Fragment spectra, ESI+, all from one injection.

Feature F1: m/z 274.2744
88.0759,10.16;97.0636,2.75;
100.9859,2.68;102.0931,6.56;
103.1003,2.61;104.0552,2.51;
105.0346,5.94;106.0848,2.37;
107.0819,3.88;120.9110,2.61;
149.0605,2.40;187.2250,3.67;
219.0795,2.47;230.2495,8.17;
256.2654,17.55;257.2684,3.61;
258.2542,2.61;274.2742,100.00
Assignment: Tentative composition C16H36NO2+. tR 312 s.

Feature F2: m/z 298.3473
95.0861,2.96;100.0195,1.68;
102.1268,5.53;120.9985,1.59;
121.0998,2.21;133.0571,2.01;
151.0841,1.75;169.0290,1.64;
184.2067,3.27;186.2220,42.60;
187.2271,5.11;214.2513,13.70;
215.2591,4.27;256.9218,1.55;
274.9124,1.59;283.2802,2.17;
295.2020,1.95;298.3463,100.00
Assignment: Tentative composition C20H44N+. Class: Organonitrogen compounds. tR 373 s.
Fragment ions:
- 298.3463: C20H44N+ (precursor)
- 214.2513: C14H32N+ (C6H12 lost)
- 186.2220: C12H28N+ (C8H16 lost)
- 184.2067: C12H26N+ (C8H18 lost)
- 102.1268: C6H16N+ (C14H28 lost)

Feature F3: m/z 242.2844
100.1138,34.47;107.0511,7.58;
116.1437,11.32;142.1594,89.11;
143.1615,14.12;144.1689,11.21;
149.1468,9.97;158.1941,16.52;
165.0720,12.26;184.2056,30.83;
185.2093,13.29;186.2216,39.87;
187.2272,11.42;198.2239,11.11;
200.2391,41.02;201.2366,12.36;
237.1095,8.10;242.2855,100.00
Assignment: [M]+ of C16H36N; best candidate, uncertain: Tetrabutylammonium, CCCC[N+](CCCC)(CCCC)CCCC. Class: Organonitrogen compounds. tR 283 s.
Fragment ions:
- 242.2855: C16H36N+ (precursor)
- 198.2239: C13H28N+ (C3H8 lost)
- 186.2216: C12H28N+ (C4H8 lost)
- 184.2056: C12H26N+ (C4H10 lost)
- 142.1594: C9H20N+ (C7H16 lost)
- 116.1437: C7H18N+ (C9H18 lost)
- 100.1138: C6H14N+ (C10H22 lost)
Structure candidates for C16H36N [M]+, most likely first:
- Tetrabutylammonium, CCCC[N+](CCCC)(CCCC)CCCC, p=0.62
- dibutyl-pentyl-propylazanium, CCCCC[N+](CCC)(CCCC)CCCC, p=0.08
- tributyl(2-methylpropyl)azanium, CCCC[N+](CCCC)(CCCC)CC(C)C, p=0.05
- dibutyl-bis(2-methylpropyl)azanium, CCCC[N+](CCCC)(CC(C)C)CC(C)C, p=0.04
- butyl-hexyl-dipropylazanium, CCCCCC[N+](CCC)(CCC)CCCC, p=0.03
- none of these, p=0.18

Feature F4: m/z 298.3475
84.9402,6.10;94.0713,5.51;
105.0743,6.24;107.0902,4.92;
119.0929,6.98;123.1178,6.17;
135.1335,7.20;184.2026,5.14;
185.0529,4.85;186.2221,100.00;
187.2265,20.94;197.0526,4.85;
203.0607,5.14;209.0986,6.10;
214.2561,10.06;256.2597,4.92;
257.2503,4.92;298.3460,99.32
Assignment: Tentative composition C20H44N+. Class: Organonitrogen compounds. tR 413 s.
Fragment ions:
- 298.3460: C20H44N+ (precursor)
- 186.2221: C12H28N+ (C8H16 lost)

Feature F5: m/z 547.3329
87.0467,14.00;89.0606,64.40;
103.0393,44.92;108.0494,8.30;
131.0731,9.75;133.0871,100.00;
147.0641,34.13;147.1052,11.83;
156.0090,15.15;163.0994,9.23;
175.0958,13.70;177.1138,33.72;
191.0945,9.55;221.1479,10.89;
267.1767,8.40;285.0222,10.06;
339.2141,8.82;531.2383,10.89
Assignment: [M+H]+ of C24H50O13, probably dodecaethylene glycol, OCCOCCOCCOCCOCCOCCOCCOCCOCCOCCOCCOCCO. tR 199 s.
Fragment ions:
- 267.1767: C19H23O+
- 177.1138: C8H17O4+ from *CCOCCOCCOCCO
- 175.0958: C8H15O4+
- 147.0641: C6H11O4+
- 133.0871: C6H13O3+ from *CCOCCOCCO
- 103.0393: C4H7O3+
- 89.0606: C4H9O2+ from *CCOCCO
Structure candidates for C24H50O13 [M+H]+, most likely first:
- dodecaethylene glycol, OCCOCCOCCOCCOCCOCCOCCOCCOCCOCCOCCOCCO, p=0.85
- none of these, p=0.15

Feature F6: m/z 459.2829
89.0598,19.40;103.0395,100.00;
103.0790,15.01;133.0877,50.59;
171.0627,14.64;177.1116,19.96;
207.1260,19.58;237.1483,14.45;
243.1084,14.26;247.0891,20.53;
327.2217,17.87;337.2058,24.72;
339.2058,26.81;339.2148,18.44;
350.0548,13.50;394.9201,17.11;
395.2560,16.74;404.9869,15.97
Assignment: Tentative composition C20H43O11+. A better scan would help confirm this. Some main peaks are unassigned, so the spectrum may be mixed. tR 186 s.

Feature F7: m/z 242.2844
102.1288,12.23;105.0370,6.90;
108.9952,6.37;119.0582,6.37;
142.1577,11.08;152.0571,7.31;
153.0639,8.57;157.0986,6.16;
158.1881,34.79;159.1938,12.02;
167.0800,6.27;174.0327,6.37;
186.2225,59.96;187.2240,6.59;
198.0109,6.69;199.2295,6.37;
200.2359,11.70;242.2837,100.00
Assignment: Tentative composition C16H36N+. tR 415 s.

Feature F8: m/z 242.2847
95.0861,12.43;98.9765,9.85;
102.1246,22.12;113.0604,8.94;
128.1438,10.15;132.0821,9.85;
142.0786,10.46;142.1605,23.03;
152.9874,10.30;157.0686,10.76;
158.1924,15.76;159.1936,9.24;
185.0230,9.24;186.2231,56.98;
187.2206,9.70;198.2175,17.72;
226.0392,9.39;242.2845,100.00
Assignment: Tentative composition C16H36N+. tR 384 s.

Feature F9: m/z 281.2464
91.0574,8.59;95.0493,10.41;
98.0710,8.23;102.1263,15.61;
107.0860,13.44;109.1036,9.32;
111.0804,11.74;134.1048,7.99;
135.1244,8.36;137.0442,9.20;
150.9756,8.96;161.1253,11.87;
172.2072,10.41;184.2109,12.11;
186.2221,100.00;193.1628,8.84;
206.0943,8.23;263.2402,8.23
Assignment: Tentative composition C18H33O2+. Another ion of the same compound would help confirm this. Some main peaks are unassigned, so the spectrum may be mixed. tR 365 s.

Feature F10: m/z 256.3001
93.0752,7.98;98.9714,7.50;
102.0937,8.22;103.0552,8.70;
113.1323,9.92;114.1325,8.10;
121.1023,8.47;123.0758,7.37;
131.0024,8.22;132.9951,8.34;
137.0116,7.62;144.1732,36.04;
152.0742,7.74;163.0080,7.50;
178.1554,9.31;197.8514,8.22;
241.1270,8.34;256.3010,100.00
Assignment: Tentative composition C17H38N+. tR 398 s.

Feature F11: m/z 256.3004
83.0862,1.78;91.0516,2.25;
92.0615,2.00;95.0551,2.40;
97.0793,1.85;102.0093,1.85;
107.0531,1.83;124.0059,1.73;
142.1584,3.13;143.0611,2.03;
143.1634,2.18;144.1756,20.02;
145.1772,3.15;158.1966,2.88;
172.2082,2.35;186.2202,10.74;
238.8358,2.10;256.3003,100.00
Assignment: Tentative composition C17H38N+. Class: Organonitrogen compounds. tR 333 s.
Fragment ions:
- 256.3003: C17H38N+ (precursor)
- 186.2202: C12H28N+ (C5H10 lost)
- 144.1756: C9H22N+ (C8H16 lost)
- 142.1584: C9H20N+ (C8H18 lost)
- 83.0862: C6H11+ (C11H27N lost)

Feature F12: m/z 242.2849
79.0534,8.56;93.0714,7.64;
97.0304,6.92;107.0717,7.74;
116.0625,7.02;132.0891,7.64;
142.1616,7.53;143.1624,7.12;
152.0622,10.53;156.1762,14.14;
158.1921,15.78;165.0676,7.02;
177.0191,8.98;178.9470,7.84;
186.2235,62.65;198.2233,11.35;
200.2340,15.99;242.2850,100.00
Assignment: Tentative composition C16H36N+. tR 317 s.

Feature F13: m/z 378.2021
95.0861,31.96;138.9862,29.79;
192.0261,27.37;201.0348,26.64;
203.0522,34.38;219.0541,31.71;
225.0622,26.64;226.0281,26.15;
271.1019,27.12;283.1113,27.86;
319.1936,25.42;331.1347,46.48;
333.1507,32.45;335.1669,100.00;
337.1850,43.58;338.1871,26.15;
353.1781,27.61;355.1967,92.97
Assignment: Composition C19H28N3O5+; not identified further. A better scan would help confirm this. Some main peaks are unassigned, so the spectrum may be mixed. tR 116 s.

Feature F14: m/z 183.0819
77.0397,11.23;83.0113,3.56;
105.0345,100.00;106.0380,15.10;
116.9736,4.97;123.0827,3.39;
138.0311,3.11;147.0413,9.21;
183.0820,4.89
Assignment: [M+H]+ of C13H10O; best candidate, uncertain: Benzophenone, O=C(c1ccccc1)c1ccccc1. A better scan would help confirm this. tR 346 s.
Fragment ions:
- 183.0820: C13H11O+ (precursor)
- 105.0345: C7H5O+ (C6H6 lost)
- 77.0397: C6H5+ (C7H6O lost)
Structure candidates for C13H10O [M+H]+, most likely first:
- Benzophenone, O=C(c1ccccc1)c1ccccc1, p=0.56
- Carlina oxide, C(#Cc1ccco1)Cc1ccccc1, p=0.03
- none of these, p=0.41

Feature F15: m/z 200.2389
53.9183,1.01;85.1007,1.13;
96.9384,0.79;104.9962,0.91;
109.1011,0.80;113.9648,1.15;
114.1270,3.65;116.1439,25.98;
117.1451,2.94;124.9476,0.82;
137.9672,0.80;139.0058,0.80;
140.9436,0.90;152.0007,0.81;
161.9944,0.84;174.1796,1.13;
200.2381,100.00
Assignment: Low-mass fragments fit 116.1439 C7H18N+, 114.1270 C7H16N+. Tentative formulas, best first: C13H30N+, score 0.18. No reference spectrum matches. tR 403 s.

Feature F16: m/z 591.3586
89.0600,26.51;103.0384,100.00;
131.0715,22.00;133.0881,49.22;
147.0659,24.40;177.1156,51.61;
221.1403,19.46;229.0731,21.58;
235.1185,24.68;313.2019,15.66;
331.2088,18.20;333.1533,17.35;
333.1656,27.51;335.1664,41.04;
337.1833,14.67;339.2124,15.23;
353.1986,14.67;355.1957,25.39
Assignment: [M+H]+ of C26H54O14, probably HO-PEG13-OH, OCCOCCOCCOCCOCCOCCOCCOCCOCCOCCOCCOCCOCCO. tR 205 s.

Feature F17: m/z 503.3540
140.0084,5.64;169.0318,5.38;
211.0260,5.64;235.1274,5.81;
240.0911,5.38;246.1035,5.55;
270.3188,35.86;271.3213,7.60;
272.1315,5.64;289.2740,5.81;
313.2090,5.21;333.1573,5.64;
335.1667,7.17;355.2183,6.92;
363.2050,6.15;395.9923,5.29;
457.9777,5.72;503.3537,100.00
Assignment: Tentative composition C25H52NaO8+. Another ion of the same compound would help confirm this. tR 421 s.

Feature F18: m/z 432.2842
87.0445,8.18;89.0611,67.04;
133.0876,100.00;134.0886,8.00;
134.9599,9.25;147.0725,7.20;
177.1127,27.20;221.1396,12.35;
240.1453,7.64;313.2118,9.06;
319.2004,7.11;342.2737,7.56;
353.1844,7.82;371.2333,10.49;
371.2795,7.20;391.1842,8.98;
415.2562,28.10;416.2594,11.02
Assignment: Tentative composition C24H38N3O4+. tR 182 s.
Fragment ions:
- 415.2562: C24H35N2O4+ (NH3 lost)
- 371.2333: C22H31N2O3+ (C2H7NO lost)
- 319.2004: C18H27N2O3+ (C6H11NO lost)
- 313.2118: C16H29N2O4+ (C8H9N lost)
- 87.0445: C4H7O2+

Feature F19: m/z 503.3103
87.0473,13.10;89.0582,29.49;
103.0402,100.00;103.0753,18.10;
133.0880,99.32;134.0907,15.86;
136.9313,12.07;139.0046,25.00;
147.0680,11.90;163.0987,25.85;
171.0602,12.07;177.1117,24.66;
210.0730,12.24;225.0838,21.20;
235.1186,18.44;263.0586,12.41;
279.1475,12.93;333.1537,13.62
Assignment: Composition C22H47O12+; not identified further. A better scan would help confirm this. Some main peaks are unassigned, so the spectrum may be mixed. tR 193 s.

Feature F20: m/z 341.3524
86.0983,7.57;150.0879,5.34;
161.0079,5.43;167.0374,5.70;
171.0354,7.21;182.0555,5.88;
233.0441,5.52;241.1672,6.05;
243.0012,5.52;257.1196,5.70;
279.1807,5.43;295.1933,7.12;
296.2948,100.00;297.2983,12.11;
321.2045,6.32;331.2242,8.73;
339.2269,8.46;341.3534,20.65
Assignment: C21H45N2O+; most likely C21H44N2O as [M+H]+. No structure assigned. A better scan would help confirm this. tR 386 s.
Fragment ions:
- 341.3534: C21H45N2O+ (precursor)
- 296.2948: C19H38NO+ (C2H7N lost)
- 86.0983: C5H12N+
Structure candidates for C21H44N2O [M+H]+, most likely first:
- N-(3-aminopropyl)octadecanamide, CCCCCCCCCCCCCCCCCC(=O)NCCCN, p=0.05
- N-(5-aminopentyl)hexadecanamide, CCCCCCCCCCCCCCCC(=O)NCCCCCN (in silico), p=0.03
- none of these, p=0.92

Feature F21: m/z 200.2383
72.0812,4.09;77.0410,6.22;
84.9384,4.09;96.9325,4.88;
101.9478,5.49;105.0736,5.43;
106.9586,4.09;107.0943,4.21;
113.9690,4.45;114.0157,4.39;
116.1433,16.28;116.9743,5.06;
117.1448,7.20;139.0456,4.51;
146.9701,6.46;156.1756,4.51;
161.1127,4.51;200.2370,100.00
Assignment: Low-mass fragments fit 156.1756 C10H22N+, 116.1433 C7H18N+, 72.0812 C4H10N+. No confident formula. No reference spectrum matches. tR 259 s.

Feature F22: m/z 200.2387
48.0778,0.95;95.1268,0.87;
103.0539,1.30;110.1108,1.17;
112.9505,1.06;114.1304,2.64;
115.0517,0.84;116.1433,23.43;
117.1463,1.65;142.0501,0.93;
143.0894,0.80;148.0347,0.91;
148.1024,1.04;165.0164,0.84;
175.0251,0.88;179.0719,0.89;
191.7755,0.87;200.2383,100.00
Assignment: Low-mass fragments fit 116.1433 C7H18N+. Tentative formulas, best first: C13H30N+, score 0.10. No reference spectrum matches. tR 373 s.

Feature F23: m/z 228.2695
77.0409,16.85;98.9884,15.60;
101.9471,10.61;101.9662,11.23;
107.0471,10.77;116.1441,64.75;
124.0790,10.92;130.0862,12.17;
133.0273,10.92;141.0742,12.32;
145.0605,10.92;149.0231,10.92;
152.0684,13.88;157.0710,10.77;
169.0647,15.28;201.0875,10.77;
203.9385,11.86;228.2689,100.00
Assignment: Low-mass fragments fit 116.1441 C7H18N+. No confident formula. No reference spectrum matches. tR 306 s.

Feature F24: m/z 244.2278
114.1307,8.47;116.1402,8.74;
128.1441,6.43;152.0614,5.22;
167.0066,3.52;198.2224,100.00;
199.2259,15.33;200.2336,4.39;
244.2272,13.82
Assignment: C14H30NO2+; most likely C14H29NO2 as [M+H]+. No structure assigned. Class: Carboxylic acids and derivatives. tR 243 s.
Fragment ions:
- 244.2272: C14H30NO2+ (precursor)
- 198.2224: C13H28N+ (CH2O2 lost)
- 128.1441: C8H18N+ (C6H12O2 lost)

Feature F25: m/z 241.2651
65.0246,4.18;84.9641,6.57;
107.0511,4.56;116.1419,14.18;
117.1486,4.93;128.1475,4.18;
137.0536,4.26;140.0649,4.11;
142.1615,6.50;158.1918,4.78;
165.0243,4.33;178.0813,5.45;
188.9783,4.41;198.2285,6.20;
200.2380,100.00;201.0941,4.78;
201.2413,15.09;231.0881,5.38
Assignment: Low-mass fragments fit 116.1419 C7H18N+. Tentative formulas, best first: C15H33N2+, score 0.12. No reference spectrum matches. tR 279 s.

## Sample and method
Mass spectrometer: maXis
Run type: blank
Title: Cave Bacteria Metabolic Profiling
Repository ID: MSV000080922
